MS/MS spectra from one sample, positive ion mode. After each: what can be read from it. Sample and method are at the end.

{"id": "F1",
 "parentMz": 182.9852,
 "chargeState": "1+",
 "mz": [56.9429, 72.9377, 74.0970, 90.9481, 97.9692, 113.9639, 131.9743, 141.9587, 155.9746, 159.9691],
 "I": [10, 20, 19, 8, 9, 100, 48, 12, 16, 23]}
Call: Reads as inorganic or metal-containing ion. RT = 7.6 min

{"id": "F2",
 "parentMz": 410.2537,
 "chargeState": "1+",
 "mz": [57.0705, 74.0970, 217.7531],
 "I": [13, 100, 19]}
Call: Composition C22H36NO6+; not identified further. This scan alone may not settle the call. RT = 7.6 min

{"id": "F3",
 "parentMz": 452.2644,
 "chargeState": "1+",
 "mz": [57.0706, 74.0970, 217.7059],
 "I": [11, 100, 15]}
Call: Ion formula probably C24H38NO7+. RT = 7.6 min

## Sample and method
Source given for the study: environmental samples
Instrument: Q Exactive
Study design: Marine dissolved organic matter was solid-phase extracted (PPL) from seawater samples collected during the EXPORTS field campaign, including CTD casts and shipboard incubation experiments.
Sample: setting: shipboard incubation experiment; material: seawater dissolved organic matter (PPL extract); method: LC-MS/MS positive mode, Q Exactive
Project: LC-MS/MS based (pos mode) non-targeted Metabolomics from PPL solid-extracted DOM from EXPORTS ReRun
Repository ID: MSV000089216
